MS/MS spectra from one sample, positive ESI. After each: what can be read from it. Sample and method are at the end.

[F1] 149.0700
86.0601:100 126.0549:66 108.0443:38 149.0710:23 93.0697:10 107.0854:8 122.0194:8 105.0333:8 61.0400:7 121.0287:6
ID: Best ion formula, uncertain: C8H9N2O+. Elutes at 4.3 min.

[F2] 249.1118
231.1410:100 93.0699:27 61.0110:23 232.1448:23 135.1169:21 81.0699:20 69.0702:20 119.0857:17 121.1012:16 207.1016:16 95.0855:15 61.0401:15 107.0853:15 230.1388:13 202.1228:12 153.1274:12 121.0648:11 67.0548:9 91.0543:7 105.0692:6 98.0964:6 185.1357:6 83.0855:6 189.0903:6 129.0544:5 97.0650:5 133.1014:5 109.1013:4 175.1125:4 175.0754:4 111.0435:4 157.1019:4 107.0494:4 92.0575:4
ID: Best ion formula, uncertain: C14H17O4+. Elutes at 4.3 min.

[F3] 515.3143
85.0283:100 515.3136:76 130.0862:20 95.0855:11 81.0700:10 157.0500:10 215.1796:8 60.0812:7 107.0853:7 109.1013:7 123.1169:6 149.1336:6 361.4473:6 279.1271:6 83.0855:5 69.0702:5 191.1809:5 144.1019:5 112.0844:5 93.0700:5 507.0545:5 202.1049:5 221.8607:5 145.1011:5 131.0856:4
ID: Small ions: 144.1019 C7H14NO2+, 130.0862 C6H12NO2+, 123.1169 C9H15+, 109.1013 C8H13+, 107.0853 C8H11+, 95.0855 C7H11+, 93.0700 C7H9+, 85.0283 C4H5O2+, 83.0855 C6H11+, 81.0700 C6H9+, 69.0702 C5H9+, 60.0812 C3H10N+. Possible markers: 85.0283 (the acylcarnitine marker). Elutes at 4.3 min.

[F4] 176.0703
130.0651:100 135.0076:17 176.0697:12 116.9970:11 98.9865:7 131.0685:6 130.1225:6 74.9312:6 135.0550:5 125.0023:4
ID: Tentatively Indole-3-acetic acid, O=C(O)Cc1c[nH]c2ccccc12 (C10H9NO2, [M+H]+). (p = 0.56). Elutes at 4.3 min.
Chance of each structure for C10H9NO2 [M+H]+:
- Indole-3-acetic acid, O=C(O)Cc1c[nH]c2ccccc12: 0.56
- not listed: 0.44
Peaks:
- m/z 176.0697 precursor
- m/z 130.0651 C9H8N+ loss of CH2O2

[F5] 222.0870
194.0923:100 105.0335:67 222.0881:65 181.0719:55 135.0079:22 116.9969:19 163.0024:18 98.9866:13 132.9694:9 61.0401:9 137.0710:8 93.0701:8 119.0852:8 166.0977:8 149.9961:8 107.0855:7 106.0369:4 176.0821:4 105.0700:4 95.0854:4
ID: Best ion formula, uncertain: C10H12N3O3+. This ion alone may not settle the call. (p = 0.78). Elutes at 4.3 min.
Peaks:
- m/z 222.0881 precursor
- m/z 194.0923 C9H12N3O2+ loss of CO
- m/z 176.0821 C9H10N3O+ loss of CH2O2
- m/z 166.0977 C8H12N3O+ loss of C2O2
- m/z 137.0710 C7H9N2O+ loss of C3H3NO2
- m/z 119.0852 C9H11+
- m/z 107.0855 C8H11+
- m/z 105.0700 C8H9+
- m/z 105.0335 C7H5O+
- m/z 95.0854 C7H11+
- m/z 93.0701 C7H9+

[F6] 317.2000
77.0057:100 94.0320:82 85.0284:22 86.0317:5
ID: Small ions: 85.0284 C4H5O2+. Ranked ion formulas (unconfirmed): C14H29N4O2S+ (score 0.24, explains 80%). Elutes at 4.3 min.

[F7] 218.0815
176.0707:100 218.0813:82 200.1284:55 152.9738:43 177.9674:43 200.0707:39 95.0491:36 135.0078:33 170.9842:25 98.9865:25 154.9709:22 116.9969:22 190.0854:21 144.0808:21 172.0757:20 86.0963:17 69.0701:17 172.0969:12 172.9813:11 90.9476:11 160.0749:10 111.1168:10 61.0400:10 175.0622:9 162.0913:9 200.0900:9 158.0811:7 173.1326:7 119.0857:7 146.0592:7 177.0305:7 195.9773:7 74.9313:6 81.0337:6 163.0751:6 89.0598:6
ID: Best ion formula, uncertain: C12H12NO3+. This spectrum alone may not be enough to confirm it. Elutes at 4.3 min.

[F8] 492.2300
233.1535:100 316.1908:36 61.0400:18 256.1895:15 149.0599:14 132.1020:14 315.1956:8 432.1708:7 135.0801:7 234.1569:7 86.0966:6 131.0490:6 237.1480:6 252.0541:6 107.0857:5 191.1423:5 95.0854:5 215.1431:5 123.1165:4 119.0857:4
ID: Small ions: 132.1020 C6H14NO2+, 107.0857 C8H11+, 86.0966 C5H12N+. Elutes at 4.3 min.

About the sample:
Source: Homo sapiens
Instrument: Q Exactive
Preparation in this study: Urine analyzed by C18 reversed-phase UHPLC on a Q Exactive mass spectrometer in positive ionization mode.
Run details: method: C18 RP-UHPLC positive mode, Q Exactive; material: urine; clinical group: type 1 diabetes
Study: SEED Grants - - Urine
